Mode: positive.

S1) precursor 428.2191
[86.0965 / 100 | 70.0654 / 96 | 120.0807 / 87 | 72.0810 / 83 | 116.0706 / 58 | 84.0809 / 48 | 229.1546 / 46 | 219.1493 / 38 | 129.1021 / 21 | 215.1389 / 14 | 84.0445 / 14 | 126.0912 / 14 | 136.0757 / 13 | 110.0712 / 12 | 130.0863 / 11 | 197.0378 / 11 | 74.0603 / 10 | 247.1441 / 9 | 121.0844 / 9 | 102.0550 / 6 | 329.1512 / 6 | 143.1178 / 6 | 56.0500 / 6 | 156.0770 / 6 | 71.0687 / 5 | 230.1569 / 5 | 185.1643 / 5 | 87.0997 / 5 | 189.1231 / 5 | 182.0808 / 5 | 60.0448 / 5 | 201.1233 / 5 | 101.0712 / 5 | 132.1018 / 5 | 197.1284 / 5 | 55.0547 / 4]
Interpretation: [M+H]+ of C23H29N3O5; a weak lead is Val-Phe-Tyr, CC(C)C(N)C(=O)NC(Cc1ccccc1)C(=O)NC(Cc1ccc(O)cc1)C(=O)O or something close to it. Class: Polypeptides. (p = 0.61). Elutes at 2.2 min.
Ranked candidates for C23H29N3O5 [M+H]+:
- Val-Phe-Tyr, CC(C)C(N)C(=O)NC(Cc1ccccc1)C(=O)NC(Cc1ccc(O)cc1)C(=O)O, p=61%
- Phe-Val-Tyr, CC(C)C(NC(=O)C(N)Cc1ccccc1)C(=O)NC(Cc1ccc(O)cc1)C(=O)O, p=9%
- other, p=30%
Annotated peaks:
- 329.1512 = C18H21N2O4+ loss of C5H9NO
- 247.1441 = C14H19N2O2+
- 229.1546 = C11H21N2O3+
- 219.1493 = C13H19N2O+
- 215.1389 = C10H19N2O3+
- 201.1233 = C9H17N2O3+
- 197.1284 = C10H17N2O2+
- 189.1231 = C8H17N2O3+
- 185.1643 = C10H21N2O+
- 182.0808 = C9H12NO3+
- 156.0770 = C6H10N3O2+
- 143.1178 = C7H15N2O+
- 136.0757 = C8H10NO+
- 132.1018 = C6H14NO2+
- 126.0912 = C7H12NO+
- 116.0706 = C5H10NO2+
- 110.0712 = C5H8N3+
- 102.0550 = C4H8NO2+
- 101.0712 = C4H9N2O+
- 86.0965 = C5H12N+
- 84.0809 = C5H10N+
- 84.0445 = C4H6NO+
- 74.0603 = C3H8NO+
- 72.0810 = C4H10N+
- 70.0654 = C4H8N+
- 60.0448 = C2H6NO+
- 56.0500 = C3H6N+
- 55.0547 = C4H7+

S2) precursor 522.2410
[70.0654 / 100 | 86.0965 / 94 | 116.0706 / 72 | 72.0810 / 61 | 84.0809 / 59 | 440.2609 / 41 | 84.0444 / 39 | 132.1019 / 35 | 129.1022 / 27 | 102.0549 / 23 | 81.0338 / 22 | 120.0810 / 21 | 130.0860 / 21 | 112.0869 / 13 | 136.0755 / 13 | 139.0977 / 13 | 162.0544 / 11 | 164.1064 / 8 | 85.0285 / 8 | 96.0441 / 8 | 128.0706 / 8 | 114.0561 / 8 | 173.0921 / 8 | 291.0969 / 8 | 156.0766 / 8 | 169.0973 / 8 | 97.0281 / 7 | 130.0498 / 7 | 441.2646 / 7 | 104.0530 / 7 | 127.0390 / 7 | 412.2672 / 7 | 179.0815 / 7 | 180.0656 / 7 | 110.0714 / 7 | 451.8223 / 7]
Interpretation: Fragments with one fitting formula: 130.0498 C5H8NO3+, 116.0706 C5H10NO2+, 102.0549 C4H8NO2+, 86.0965 C5H12N+, 85.0285 C4H5O2+, 84.0809 C5H10N+, 84.0444 C4H6NO+, 81.0338 C5H5O+, 72.0810 C4H10N+, 70.0654 C4H8N+. Often a marker: 86.0965 (leucine or isoleucine immonium), 84.0809 (lysine or pipecolate immonium), 84.0444 (glutamate or glutamine fragment); isomers are possible. Elutes at 1.2 min.

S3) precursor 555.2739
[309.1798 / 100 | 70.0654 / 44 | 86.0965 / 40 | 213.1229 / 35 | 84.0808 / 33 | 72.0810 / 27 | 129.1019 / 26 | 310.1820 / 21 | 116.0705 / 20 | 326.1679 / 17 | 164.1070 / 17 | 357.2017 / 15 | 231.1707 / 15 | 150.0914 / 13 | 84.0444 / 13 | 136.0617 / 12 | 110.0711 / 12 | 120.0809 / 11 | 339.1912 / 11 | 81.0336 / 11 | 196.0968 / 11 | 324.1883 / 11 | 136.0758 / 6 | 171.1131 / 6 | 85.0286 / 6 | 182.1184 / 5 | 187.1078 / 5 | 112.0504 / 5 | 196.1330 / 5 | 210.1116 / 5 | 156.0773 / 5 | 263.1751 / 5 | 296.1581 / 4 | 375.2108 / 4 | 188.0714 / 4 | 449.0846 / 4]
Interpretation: Mass differences fit C12H20O10 to 231.1707. Fragments with one fitting formula: 136.0758 C8H10NO+, 116.0705 C5H10NO2+, 110.0711 C5H8N3+, 86.0965 C5H12N+, 85.0286 C4H5O2+, 84.0808 C5H10N+, 84.0444 C4H6NO+, 81.0336 C5H5O+, 72.0810 C4H10N+, 70.0654 C4H8N+. Often a marker: 86.0965 (leucine or isoleucine immonium), 84.0808 (lysine or pipecolate immonium), 70.0654 (proline immonium); isomers are possible. Elutes at 1.0 min.

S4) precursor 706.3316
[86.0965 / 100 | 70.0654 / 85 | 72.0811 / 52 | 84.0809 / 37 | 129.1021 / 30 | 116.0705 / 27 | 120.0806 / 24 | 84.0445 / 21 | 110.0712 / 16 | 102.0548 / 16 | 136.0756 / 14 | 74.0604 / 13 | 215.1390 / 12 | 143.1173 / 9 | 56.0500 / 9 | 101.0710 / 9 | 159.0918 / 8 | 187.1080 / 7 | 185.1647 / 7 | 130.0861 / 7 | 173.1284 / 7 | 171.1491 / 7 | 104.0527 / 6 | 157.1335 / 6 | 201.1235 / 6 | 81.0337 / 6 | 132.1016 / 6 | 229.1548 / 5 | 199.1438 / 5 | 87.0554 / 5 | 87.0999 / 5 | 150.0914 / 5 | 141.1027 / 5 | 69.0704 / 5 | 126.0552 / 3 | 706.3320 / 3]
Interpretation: Fragments with one fitting formula: 159.0918 C10H11N2+, 150.0914 C9H12NO+, 116.0705 C5H10NO2+, 102.0548 C4H8NO2+, 101.0710 C4H9N2O+, 87.0554 C3H7N2O+, 86.0965 C5H12N+, 84.0809 C5H10N+, 84.0445 C4H6NO+, 81.0337 C5H5O+, 74.0604 C3H8NO+, 72.0811 C4H10N+, 70.0654 C4H8N+, 56.0500 C3H6N+. Often a marker: 86.0965 (leucine or isoleucine immonium), 84.0809 (lysine or pipecolate immonium), 84.0445 (glutamate or glutamine fragment); isomers are possible. Elutes at 2.3 min.

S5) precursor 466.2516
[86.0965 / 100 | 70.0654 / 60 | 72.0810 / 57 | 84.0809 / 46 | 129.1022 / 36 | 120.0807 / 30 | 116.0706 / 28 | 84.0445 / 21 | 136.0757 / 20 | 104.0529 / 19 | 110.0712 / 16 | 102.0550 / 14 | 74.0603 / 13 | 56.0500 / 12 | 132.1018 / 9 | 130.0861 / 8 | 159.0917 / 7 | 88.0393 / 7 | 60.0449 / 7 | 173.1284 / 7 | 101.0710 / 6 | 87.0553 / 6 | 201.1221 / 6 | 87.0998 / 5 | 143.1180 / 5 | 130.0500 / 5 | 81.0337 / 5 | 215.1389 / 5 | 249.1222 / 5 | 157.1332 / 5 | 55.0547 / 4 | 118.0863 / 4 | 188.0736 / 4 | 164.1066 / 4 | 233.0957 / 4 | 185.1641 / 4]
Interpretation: Fragments with one fitting formula: 159.0917 C10H11N2+, 143.1180 C7H15N2O+, 116.0706 C5H10NO2+, 102.0550 C4H8NO2+, 101.0710 C4H9N2O+, 88.0393 C3H6NO2+, 87.0553 C3H7N2O+, 86.0965 C5H12N+, 84.0809 C5H10N+, 84.0445 C4H6NO+, 74.0603 C3H8NO+, 72.0810 C4H10N+, 70.0654 C4H8N+, 60.0449 C2H6NO+, 56.0500 C3H6N+. Often a marker: 86.0965 (leucine or isoleucine immonium), 84.0809 (lysine or pipecolate immonium), 84.0445 (glutamate or glutamine fragment); isomers are possible. Formula candidates: C27H36N3O2S+ (score 0.35, explains 100%). Elutes at 2.0 min.

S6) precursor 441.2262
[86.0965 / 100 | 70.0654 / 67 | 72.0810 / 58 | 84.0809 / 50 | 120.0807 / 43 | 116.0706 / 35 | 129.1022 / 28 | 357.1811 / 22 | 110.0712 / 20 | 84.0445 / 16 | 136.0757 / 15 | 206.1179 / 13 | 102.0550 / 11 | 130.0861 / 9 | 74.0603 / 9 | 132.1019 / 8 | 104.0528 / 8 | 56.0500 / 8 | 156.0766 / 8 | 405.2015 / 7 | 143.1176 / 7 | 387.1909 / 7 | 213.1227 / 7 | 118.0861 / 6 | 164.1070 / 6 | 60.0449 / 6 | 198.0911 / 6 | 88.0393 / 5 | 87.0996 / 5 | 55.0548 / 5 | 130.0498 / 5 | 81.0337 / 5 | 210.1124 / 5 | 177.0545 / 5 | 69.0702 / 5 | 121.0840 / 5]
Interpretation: Fragments with one fitting formula: 118.0861 C5H12NO2+, 116.0706 C5H10NO2+, 102.0550 C4H8NO2+, 88.0393 C3H6NO2+, 86.0965 C5H12N+, 84.0809 C5H10N+, 84.0445 C4H6NO+, 74.0603 C3H8NO+, 72.0810 C4H10N+, 70.0654 C4H8N+, 60.0449 C2H6NO+, 56.0500 C3H6N+. Often a marker: 86.0965 (leucine or isoleucine immonium), 84.0809 (lysine or pipecolate immonium), 84.0445 (glutamate or glutamine fragment); isomers are possible. Elutes at 2.3 min.

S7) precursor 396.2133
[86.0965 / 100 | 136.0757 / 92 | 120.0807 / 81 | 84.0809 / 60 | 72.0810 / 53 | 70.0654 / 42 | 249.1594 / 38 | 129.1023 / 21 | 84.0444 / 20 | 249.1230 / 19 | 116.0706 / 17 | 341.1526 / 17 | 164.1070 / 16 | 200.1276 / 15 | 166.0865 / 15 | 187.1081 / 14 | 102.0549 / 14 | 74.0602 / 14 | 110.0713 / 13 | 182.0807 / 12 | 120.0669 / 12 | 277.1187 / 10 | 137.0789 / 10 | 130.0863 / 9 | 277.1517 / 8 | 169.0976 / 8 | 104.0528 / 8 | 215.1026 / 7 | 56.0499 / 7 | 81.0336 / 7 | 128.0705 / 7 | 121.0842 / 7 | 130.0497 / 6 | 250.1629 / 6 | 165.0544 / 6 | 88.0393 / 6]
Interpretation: [M+H]+ of C19H29N3O6; a weak lead is Leu-Tyr-Thr, CC(C)CC(N)C(=O)NC(Cc1ccc(O)cc1)C(=O)NC(C(=O)O)C(C)O or something close to it. (p = 0.51). Elutes at 1.3 min.
Annotated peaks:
- 277.1187 = C14H17N2O4+
- 249.1594 = C14H21N2O2+
- 249.1230 = C13H17N2O3+
- 215.1026 = C9H15N2O4+
- 200.1276 = C10H18NO3+
- 187.1081 = C8H15N2O3+
- 182.0807 = C9H12NO3+
- 169.0976 = C8H13N2O2+
- 166.0865 = C9H12NO2+
- 165.0544 = C9H9O3+
- 164.1070 = C10H14NO+
- 136.0757 = C8H10NO+
- 130.0497 = C5H8NO3+
- 128.0705 = C6H10NO2+
- 116.0706 = C5H10NO2+
- 110.0713 = C5H8N3+
- 102.0549 = C4H8NO2+
- 88.0393 = C3H6NO2+
- 86.0965 = C5H12N+
- 84.0809 = C5H10N+
- 84.0444 = C4H6NO+
- 81.0336 = C5H5O+
- 74.0602 = C3H8NO+
- 72.0810 = C4H10N+
- 70.0654 = C4H8N+
- 56.0499 = C3H6N+

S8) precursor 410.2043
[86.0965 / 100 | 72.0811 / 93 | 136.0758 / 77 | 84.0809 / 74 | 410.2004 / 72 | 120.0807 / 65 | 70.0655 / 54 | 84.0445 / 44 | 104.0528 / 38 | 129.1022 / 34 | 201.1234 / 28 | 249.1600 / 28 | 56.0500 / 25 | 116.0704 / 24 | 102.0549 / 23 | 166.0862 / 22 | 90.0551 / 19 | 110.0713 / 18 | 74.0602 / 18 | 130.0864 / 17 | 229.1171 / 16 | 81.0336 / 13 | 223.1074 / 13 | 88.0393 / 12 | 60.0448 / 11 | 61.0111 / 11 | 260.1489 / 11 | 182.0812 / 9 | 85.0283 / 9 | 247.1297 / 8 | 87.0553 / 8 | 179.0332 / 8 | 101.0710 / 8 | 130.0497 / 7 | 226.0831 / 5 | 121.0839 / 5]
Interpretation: Fragments with one fitting formula: 136.0758 C8H10NO+, 130.0497 C5H8NO3+, 116.0704 C5H10NO2+, 102.0549 C4H8NO2+, 101.0710 C4H9N2O+, 90.0551 C3H8NO2+, 88.0393 C3H6NO2+, 87.0553 C3H7N2O+, 86.0965 C5H12N+, 85.0283 C4H5O2+, 84.0809 C5H10N+, 84.0445 C4H6NO+, 81.0336 C5H5O+, 74.0602 C3H8NO+, 72.0811 C4H10N+, 70.0655 C4H8N+, 60.0448 C2H6NO+, 56.0500 C3H6N+. Often a marker: 136.0758 (tyrosine immonium), 86.0965 (leucine or isoleucine immonium), 84.0809 (lysine or pipecolate immonium); isomers are possible. Elutes at 1.3 min.

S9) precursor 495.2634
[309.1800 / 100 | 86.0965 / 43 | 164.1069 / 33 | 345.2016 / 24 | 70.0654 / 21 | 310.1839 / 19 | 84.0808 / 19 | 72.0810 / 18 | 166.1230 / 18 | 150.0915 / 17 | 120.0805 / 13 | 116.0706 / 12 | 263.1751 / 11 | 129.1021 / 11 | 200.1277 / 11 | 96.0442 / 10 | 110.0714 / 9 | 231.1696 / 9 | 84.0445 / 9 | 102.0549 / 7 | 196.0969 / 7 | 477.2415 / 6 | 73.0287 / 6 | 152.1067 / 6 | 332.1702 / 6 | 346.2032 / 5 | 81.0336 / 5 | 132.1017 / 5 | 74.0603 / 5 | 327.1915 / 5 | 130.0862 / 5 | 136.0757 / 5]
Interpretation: Fragments with one fitting formula: 166.1230 C10H16NO+, 150.0915 C9H12NO+, 116.0706 C5H10NO2+, 102.0549 C4H8NO2+, 86.0965 C5H12N+, 84.0808 C5H10N+, 84.0445 C4H6NO+, 81.0336 C5H5O+, 73.0287 C3H5O2+, 72.0810 C4H10N+, 70.0654 C4H8N+. Often a marker: 86.0965 (leucine or isoleucine immonium), 84.0808 (lysine or pipecolate immonium), 70.0654 (proline immonium); isomers are possible. Elutes at 1.1 min.

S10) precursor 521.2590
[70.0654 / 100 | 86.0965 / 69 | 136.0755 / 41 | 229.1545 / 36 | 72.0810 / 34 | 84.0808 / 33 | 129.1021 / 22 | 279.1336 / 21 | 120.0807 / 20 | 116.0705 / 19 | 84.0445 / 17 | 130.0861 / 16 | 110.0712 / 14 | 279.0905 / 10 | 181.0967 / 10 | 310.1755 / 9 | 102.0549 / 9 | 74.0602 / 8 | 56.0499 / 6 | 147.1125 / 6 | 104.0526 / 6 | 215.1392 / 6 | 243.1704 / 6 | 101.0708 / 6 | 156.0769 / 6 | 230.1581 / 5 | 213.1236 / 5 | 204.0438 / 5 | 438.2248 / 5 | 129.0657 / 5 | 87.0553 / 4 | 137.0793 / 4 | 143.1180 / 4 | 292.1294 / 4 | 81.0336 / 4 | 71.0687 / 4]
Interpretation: Fragments with one fitting formula: 147.1125 C6H15N2O2+, 116.0705 C5H10NO2+, 102.0549 C4H8NO2+, 101.0708 C4H9N2O+, 86.0965 C5H12N+, 84.0808 C5H10N+, 84.0445 C4H6NO+, 74.0602 C3H8NO+, 72.0810 C4H10N+, 70.0654 C4H8N+, 56.0499 C3H6N+. Often a marker: 86.0965 (leucine or isoleucine immonium), 84.0808 (lysine or pipecolate immonium), 84.0445 (glutamate or glutamine fragment); isomers are possible. Elutes at 2.0 min.

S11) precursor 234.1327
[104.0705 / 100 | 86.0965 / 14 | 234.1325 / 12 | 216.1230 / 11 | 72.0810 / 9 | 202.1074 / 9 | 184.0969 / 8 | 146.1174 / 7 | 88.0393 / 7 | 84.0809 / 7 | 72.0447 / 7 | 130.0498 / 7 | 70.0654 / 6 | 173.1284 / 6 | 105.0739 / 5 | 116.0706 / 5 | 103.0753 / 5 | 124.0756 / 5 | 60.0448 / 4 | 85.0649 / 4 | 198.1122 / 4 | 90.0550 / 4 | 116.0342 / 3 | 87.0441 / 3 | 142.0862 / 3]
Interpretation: [M+H]+ of C10H19NO5; best candidate, uncertain: Methyl pantothenate, COC(=O)CCNC(=O)C(O)C(C)(C)CO. Class: Carboxylic acids and derivatives. (p = 0.53). Elutes at 1.6 min.
Ranked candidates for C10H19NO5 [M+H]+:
- Methyl pantothenate, COC(=O)CCNC(=O)C(O)C(C)(C)CO, p=53%
- CC(CC(=O)O)NC(=O)C(O)C(C)(C)CO, p=3%
- other, p=44%
Annotated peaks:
- 234.1325 = C10H20NO5+ precursor
- 216.1230 = C10H18NO4+ loss of H2O
- 202.1074 = C9H16NO4+ loss of CH4O
- 198.1122 = C10H16NO3+ loss of 2 H2O
- 184.0969 = C9H14NO3+ loss of CH6O2
- 146.1174 = C7H16NO2+ loss of C3H4O3
- 130.0498 = C5H8NO3+
- 124.0756 = C7H10NO+
- 116.0706 = C5H10NO2+
- 104.0705 = C4H10NO2+
- 103.0753 = C5H11O2+
- 88.0393 = C3H6NO2+
- 86.0965 = C5H12N+
- 85.0649 = C5H9O+
- 84.0809 = C5H10N+
- 72.0810 = C4H10N+
- 72.0447 = C3H6NO+
- 70.0654 = C4H8N+
- 60.0448 = C2H6NO+

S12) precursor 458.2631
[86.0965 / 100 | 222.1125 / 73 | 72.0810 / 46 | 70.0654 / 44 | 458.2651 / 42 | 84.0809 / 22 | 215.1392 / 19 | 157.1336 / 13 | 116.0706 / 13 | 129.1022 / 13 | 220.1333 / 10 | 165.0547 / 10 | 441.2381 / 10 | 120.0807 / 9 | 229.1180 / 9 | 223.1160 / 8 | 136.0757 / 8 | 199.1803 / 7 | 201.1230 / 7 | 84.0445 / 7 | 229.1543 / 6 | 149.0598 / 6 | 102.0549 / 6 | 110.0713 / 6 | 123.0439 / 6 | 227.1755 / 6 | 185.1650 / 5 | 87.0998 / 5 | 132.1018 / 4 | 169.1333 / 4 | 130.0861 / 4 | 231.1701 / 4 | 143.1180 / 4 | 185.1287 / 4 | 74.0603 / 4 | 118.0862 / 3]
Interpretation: C25H36N3O5+; most likely C25H35N3O5 as [M+H]+. No structure assigned. Class: Phenols. (p = 0.88). Elutes at 2.3 min.
Ranked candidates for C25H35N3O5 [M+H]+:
- NCCCCN(CCCNC(=O)CCc1ccc(O)c(O)c1)C(=O)CCc1ccc(O)cc1 (in silico), p=6%
- O=C(CCc1ccc(O)cc1)NCCCCNCCCNC(=O)CCc1ccc(O)c(O)c1 (in silico), p=5%
- other, p=89%
Annotated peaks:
- 458.2651 = C25H36N3O5+ precursor
- 441.2381 = C25H33N2O5+ loss of NH3
- 231.1701 = C11H23N2O3+
- 229.1543 = C11H21N2O3+
- 229.1180 = C10H17N2O4+
- 227.1755 = C12H23N2O2+
- 222.1125 = C12H16NO3+
- 220.1333 = C13H18NO2+
- 215.1392 = C10H19N2O3+
- 201.1230 = C9H17N2O3+
- 199.1803 = C11H23N2O+
- 185.1650 = C10H21N2O+
- 169.1333 = C9H17N2O+
- 165.0547 = C9H9O3+
- 157.1336 = C8H17N2O+
- 149.0598 = C9H9O2+
- 136.0757 = C8H10NO+
- 132.1018 = C6H14NO2+
- 123.0439 = C7H7O2+
- 116.0706 = C5H10NO2+
- 110.0713 = C5H8N3+
- 102.0549 = C4H8NO2+
- 86.0965 = C5H12N+
- 84.0809 = C5H10N+
- 84.0445 = C4H6NO+
- 72.0810 = C4H10N+
- 70.0654 = C4H8N+

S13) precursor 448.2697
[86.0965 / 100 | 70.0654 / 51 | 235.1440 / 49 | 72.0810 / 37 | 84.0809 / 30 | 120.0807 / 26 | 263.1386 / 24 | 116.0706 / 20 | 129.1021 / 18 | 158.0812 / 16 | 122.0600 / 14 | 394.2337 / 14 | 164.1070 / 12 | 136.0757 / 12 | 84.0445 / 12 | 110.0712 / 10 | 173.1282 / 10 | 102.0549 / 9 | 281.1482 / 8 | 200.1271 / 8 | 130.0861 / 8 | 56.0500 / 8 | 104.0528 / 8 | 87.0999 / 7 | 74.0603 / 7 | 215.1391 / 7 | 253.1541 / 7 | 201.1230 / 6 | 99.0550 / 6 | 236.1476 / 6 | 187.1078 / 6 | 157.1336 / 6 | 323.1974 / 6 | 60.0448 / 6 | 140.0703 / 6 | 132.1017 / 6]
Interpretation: Fragments with one fitting formula: 116.0706 C5H10NO2+, 102.0549 C4H8NO2+, 99.0550 C4H7N2O+, 86.0965 C5H12N+, 84.0809 C5H10N+, 84.0445 C4H6NO+, 74.0603 C3H8NO+, 72.0810 C4H10N+, 70.0654 C4H8N+, 60.0448 C2H6NO+, 56.0500 C3H6N+. Often a marker: 86.0965 (leucine or isoleucine immonium), 84.0809 (lysine or pipecolate immonium), 70.0654 (proline immonium); isomers are possible. Formula candidates: C26H34N5O2+ (score 0.23, explains 92%). Elutes at 2.3 min.

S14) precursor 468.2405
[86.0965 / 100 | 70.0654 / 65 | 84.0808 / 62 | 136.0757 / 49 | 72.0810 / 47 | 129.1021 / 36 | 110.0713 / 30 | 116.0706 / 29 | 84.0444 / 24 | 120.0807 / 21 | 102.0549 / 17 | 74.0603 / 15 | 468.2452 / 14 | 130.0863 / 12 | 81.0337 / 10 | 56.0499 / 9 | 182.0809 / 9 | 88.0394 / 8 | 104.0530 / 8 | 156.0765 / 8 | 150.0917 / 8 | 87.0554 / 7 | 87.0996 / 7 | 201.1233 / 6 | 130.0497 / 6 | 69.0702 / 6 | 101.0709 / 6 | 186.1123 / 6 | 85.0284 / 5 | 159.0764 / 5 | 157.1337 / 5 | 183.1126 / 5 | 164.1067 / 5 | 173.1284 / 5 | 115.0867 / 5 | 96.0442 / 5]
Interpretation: Fragments with one fitting formula: 159.0764 C6H11N2O3+, 157.1337 C8H17N2O+, 156.0765 C6H10N3O2+, 150.0917 C9H12NO+, 130.0497 C5H8NO3+, 116.0706 C5H10NO2+, 102.0549 C4H8NO2+, 101.0709 C4H9N2O+, 88.0394 C3H6NO2+, 87.0554 C3H7N2O+, 86.0965 C5H12N+, 85.0284 C4H5O2+, 84.0808 C5H10N+, 84.0444 C4H6NO+, 81.0337 C5H5O+, 74.0603 C3H8NO+, 72.0810 C4H10N+, 70.0654 C4H8N+, 69.0702 C5H9+, 56.0499 C3H6N+. Often a marker: 86.0965 (leucine or isoleucine immonium), 84.0808 (lysine or pipecolate immonium), 84.0444 (glutamate or glutamine fragment); isomers are possible. Formula candidates: C27H35ClN3O2+ (score 0.20, explains 97%). Elutes at 1.7 min.

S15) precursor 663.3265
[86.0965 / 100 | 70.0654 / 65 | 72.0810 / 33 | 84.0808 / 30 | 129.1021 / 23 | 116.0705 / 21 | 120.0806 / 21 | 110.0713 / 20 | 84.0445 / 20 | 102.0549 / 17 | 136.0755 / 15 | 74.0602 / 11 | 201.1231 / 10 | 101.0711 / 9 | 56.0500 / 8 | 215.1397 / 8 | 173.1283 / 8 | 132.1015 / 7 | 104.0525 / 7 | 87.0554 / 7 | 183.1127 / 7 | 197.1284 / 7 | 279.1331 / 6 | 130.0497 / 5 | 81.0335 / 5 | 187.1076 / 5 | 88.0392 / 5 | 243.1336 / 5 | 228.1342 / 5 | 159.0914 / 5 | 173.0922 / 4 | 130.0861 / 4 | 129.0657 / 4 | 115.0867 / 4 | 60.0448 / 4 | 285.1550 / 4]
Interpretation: Ion formula probably C26H47N8O12+. This ion alone may not settle the call. (p = 0.53). Elutes at 2.2 min.
Annotated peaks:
- 279.1331 = C14H19N2O4+
- 243.1336 = C11H19N2O4+
- 228.1342 = C10H18N3O3+
- 215.1397 = C10H19N2O3+
- 201.1231 = C9H17N2O3+
- 197.1284 = C10H17N2O2+
- 187.1076 = C8H15N2O3+
- 183.1127 = C9H15N2O2+
- 173.1283 = C8H17N2O2+
- 173.0922 = C7H13N2O3+
- 159.0914 = C10H11N2+
- 136.0755 = C8H10NO+
- 132.1015 = C6H14NO2+
- 130.0497 = C5H8NO3+
- 129.0657 = C5H9N2O2+
- 116.0705 = C5H10NO2+
- 115.0867 = C5H11N2O+
- 110.0713 = C5H8N3+
- 102.0549 = C4H8NO2+
- 101.0711 = C4H9N2O+
- 88.0392 = C3H6NO2+
- 87.0554 = C3H7N2O+
- 86.0965 = C5H12N+
- 84.0808 = C5H10N+
- 84.0445 = C4H6NO+
- 81.0335 = C5H5O+
- 74.0602 = C3H8NO+
- 72.0810 = C4H10N+
- 70.0654 = C4H8N+
- 56.0500 = C3H6N+

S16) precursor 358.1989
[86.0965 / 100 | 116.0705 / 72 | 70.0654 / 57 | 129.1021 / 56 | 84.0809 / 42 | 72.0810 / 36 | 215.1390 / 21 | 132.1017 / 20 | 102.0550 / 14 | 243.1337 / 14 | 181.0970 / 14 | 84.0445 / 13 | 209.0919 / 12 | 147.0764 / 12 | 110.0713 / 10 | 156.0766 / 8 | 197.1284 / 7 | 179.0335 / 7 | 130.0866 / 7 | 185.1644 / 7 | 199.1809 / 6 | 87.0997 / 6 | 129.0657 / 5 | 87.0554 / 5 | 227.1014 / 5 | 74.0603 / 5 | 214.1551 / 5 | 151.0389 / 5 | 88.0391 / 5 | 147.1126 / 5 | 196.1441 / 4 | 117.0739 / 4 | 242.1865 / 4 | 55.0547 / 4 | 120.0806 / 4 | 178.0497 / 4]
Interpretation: Fragments with one fitting formula: 147.0764 C5H11N2O3+, 129.0657 C5H9N2O2+, 116.0705 C5H10NO2+, 102.0550 C4H8NO2+, 87.0554 C3H7N2O+, 86.0965 C5H12N+, 84.0809 C5H10N+, 84.0445 C4H6NO+, 72.0810 C4H10N+, 70.0654 C4H8N+. Often a marker: 86.0965 (leucine or isoleucine immonium), 84.0809 (lysine or pipecolate immonium), 70.0654 (proline immonium); isomers are possible. Elutes at 1.3 min.

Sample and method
Source: Mus musculus
Acquired on: Q Exactive
Strain: C57BL/6N
Material: feces
Method: C18 UHPLC, Q Exactive, positive mode
Dataset: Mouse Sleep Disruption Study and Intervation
